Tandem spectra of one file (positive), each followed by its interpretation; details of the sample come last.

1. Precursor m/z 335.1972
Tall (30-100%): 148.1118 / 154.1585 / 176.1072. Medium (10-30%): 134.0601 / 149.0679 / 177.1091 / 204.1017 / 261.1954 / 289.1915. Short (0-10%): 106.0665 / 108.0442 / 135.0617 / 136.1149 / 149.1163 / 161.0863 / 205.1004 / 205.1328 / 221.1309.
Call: C18H27N2O4+; most likely C18H26N2O4 as [M+H]+. No structure assigned. Observed at 6.0 min.
Peaks: 289.1915: C17H25N2O2+ (CH2O2 lost) | 261.1954: C16H25N2O+ (C2H2O3 lost) | 205.1328: C12H17N2O+ (C6H10O3 lost) | 205.1004: C16H13+ (C2H14N2O4 lost) | 204.1017: C12H14NO2+ (C6H13NO2 lost) | 176.1072: C11H14NO+ (C7H13NO3 lost) | 154.1585: C10H20N+ (C8H7NO4 lost) | 148.1118: C10H14N+ (C8H13NO4 lost) | 134.0601: C8H8NO+ | 108.0442: C6H6NO+

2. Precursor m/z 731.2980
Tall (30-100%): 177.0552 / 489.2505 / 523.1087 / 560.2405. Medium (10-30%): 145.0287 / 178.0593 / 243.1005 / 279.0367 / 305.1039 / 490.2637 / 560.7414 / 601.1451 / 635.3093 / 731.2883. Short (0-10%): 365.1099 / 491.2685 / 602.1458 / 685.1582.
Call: Unassigned. Observed at 5.1 min.

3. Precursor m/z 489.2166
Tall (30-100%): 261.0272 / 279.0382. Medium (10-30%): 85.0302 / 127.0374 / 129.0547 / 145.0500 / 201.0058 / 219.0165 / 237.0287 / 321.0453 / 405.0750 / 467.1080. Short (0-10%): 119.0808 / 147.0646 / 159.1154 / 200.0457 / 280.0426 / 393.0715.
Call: Fragments with one fitting formula: 129.0547 C6H9O3+, 119.0808 C4H11N2O2+. Observed at 4.9 min.

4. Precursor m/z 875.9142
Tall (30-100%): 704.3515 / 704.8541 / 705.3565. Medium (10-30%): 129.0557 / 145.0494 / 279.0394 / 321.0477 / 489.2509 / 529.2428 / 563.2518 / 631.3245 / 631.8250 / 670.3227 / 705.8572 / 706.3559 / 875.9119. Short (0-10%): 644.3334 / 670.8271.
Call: Fragments with one fitting formula: 145.0494 C6H9O4+. Observed at 5.7 min.

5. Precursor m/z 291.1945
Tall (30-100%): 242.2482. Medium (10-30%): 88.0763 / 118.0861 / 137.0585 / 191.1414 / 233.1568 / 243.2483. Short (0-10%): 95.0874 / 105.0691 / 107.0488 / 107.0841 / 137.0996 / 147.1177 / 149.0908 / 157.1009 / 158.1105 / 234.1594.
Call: Tentative composition C18H27O3+. A better scan would help confirm this. Much of the strong signal is not assigned to this ion. Observed at 5.8 min.

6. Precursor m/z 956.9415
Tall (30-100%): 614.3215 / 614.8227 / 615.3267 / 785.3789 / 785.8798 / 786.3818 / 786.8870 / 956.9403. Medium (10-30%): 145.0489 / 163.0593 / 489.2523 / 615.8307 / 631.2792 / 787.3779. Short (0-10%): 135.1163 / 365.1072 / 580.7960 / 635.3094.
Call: Fragments with one fitting formula: 135.1163 C10H15+. Observed at 5.5 min.

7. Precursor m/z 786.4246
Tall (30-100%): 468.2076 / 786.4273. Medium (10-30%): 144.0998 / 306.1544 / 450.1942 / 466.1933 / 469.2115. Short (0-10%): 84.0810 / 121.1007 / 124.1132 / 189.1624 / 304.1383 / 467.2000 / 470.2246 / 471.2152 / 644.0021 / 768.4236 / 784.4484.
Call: Fragments with one fitting formula: 121.1007 C9H13+, 84.0810 C5H10N+. Observed at 4.7 min.

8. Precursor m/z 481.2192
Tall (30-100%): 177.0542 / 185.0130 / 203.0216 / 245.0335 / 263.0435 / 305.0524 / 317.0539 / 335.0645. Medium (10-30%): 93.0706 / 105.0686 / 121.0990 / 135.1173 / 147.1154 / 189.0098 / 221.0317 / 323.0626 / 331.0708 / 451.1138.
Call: Fragments with one fitting formula: 135.1173 C10H15+. Observed at 5.2 min.

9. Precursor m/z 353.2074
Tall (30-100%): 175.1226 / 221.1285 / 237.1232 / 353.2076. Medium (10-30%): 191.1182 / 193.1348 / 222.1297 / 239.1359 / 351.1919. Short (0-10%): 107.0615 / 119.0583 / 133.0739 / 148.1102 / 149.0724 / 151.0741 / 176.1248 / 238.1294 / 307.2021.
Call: C18H29N2O5+; most likely C18H28N2O5 as [M+H]+. No structure assigned. Observed at 4.2 min.
Peaks: 353.2076: precursor | 237.1232: C12H17N2O3+ (C6H12O2 lost) | 221.1285: C12H17N2O2+ (C6H12O3 lost) | 191.1182: C11H15N2O+ (C7H14O4 lost) | 175.1226: C11H15N2+ (C7H14O5 lost)

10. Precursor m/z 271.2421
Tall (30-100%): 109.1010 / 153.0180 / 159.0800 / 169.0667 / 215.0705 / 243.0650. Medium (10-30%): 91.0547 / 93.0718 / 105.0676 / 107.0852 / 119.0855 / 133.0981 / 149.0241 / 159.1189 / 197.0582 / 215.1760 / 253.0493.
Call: Fragments with one fitting formula: 119.0855 C9H11+, 109.1010 C8H13+, 107.0852 C8H11+, 91.0547 C7H7+. Observed at 4.9 min.

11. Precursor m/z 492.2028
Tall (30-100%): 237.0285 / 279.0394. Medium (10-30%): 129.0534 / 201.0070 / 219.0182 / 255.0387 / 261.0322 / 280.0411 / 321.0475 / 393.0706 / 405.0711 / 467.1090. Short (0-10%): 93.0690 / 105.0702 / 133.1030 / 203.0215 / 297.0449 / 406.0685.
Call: Tentative composition C28H30NO7+. A better scan would help confirm this. Observed at 4.9 min.

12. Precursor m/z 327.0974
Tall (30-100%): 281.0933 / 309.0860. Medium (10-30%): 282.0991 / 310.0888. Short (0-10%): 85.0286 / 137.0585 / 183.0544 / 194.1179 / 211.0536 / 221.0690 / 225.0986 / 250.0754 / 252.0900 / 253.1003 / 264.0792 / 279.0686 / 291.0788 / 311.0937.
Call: Tentative composition C17H15N2O5+. A better scan would help confirm this. Observed at 4.7 min.

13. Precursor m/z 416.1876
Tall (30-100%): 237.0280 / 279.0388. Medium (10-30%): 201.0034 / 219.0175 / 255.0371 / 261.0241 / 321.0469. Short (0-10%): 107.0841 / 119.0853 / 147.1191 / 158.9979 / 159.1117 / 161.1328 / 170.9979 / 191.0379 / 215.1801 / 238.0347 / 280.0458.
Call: Fragments with one fitting formula: 161.1328 C12H17+, 119.0853 C9H11+. Observed at 5.1 min.

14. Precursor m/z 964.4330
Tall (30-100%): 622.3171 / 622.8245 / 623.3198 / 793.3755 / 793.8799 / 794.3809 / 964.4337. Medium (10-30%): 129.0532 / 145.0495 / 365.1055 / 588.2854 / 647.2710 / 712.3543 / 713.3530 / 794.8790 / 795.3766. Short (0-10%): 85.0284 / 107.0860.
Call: Fragments with one fitting formula: 145.0495 C6H9O4+, 107.0860 C8H11+, 85.0284 C4H5O2+. Observed at 5.3 min.

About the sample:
Source given for the study: food metagenome
MS platform: maXis
Preparation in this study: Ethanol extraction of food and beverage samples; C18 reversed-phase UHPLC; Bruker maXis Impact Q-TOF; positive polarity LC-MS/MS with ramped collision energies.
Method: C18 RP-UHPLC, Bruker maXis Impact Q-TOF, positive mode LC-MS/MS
Material: food and beverage
Extract: ethanol
Dataset: Global Foodomics dataset 3500
Keywords: food
